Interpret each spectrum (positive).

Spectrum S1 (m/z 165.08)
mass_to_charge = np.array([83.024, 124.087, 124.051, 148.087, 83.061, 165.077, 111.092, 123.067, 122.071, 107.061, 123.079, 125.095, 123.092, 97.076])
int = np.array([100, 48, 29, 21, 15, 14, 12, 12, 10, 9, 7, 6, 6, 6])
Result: Formula: undetermined. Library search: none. tR 11.7 min.

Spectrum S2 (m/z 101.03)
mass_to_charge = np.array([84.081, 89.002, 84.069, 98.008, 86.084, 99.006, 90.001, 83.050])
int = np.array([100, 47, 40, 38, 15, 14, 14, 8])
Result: Formula: undetermined. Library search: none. tR 11.8 min.

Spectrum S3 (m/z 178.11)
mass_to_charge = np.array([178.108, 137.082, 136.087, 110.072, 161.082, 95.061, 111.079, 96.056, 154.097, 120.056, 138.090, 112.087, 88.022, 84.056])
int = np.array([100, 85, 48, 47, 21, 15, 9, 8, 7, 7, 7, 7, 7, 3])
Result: Low-mass fragments fit 95.061 C5H7N2+. Formula: undetermined. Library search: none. tR 11.8 min.

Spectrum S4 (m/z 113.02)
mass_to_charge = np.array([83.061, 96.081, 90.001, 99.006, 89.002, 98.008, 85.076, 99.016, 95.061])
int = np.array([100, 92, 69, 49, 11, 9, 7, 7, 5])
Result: Formula: undetermined. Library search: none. tR 11.8 min.

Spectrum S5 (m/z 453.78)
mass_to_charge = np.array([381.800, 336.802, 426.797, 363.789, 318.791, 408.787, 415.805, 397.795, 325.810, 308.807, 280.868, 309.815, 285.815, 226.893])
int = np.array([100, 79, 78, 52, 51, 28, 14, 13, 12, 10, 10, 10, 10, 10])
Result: Reads as inorganic or metal-containing ion. tR 11.8 min.

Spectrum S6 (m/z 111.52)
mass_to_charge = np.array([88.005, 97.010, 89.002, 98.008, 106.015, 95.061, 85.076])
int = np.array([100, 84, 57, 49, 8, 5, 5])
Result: Formula: undetermined. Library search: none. tR 11.8 min.

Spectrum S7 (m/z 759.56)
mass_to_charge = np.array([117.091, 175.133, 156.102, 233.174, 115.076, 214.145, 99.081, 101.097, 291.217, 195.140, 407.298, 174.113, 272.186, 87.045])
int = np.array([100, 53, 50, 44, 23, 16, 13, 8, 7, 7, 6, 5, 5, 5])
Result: Low-mass fragments fit 174.113 C8H16NO3+, 101.097 C6H13O+, 99.081 C6H11O+, 87.045 C4H7O2+. Formula: undetermined. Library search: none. tR 11.8 min.

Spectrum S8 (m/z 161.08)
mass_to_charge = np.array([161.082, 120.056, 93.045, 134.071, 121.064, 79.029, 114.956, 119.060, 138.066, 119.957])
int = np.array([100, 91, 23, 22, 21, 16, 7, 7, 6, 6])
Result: Formula: undetermined. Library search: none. tR 11.8 min.

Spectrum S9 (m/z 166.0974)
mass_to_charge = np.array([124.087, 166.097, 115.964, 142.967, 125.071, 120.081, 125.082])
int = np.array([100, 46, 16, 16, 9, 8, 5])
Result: Low-mass fragments fit 120.081 C8H10N+. Formula: undetermined. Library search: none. tR 11.8 min.

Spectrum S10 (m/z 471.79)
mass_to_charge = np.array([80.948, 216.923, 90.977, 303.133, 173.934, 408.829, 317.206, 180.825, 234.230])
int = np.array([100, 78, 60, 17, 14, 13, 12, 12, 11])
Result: Reads as inorganic or metal-containing ion. This scan alone may not settle the call. tR 11.9 min.

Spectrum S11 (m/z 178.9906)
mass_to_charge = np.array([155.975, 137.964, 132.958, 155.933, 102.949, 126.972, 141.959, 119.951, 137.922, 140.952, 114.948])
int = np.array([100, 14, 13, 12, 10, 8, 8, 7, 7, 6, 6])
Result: Reads as inorganic or metal-containing ion. tR 11.9 min.

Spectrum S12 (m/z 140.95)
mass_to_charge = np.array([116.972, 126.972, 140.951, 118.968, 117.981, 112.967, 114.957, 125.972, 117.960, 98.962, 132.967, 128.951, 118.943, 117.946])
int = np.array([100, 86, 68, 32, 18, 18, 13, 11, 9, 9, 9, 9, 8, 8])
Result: Reads as inorganic or metal-containing ion. tR 11.9 min.

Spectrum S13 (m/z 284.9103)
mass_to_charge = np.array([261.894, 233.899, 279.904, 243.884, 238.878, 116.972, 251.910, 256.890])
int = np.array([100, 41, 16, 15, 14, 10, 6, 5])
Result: Reads as inorganic or metal-containing ion. tR 11.9 min.

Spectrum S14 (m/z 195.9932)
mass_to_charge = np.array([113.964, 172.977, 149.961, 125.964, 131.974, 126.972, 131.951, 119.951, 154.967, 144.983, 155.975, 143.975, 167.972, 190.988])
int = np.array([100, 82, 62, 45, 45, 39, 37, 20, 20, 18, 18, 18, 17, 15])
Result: Reads as inorganic or metal-containing ion. tR 11.9 min.

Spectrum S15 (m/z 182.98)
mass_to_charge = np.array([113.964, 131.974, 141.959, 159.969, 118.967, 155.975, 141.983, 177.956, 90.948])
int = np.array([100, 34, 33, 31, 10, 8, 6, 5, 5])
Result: Reads as inorganic or metal-containing ion. tR 11.9 min.

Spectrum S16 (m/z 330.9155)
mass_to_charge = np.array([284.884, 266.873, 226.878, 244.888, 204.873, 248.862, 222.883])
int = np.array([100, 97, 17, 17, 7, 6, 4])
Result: Reads as inorganic or metal-containing ion. tR 12.0 min.

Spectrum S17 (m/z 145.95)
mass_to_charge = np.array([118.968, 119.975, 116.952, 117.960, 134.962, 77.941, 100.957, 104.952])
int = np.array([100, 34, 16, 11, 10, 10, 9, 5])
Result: Reads as inorganic or metal-containing ion. tR 12.0 min.

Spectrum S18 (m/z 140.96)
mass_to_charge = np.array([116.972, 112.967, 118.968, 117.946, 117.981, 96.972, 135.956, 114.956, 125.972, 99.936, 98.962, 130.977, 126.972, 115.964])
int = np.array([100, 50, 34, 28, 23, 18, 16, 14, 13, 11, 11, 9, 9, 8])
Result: Reads as inorganic or metal-containing ion. tR 12.0 min.

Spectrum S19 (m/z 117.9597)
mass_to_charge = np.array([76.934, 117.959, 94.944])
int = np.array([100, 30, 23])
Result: Reads as inorganic or metal-containing ion. This scan alone may not settle the call. tR 12.0 min.

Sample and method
Sample origin: Homo sapiens
Instrument: Q Exactive
Method: Q Exactive
Material: feces
Dataset: AMG SeedGrant
Keywords: fecal, American gut, uk gut
Accession: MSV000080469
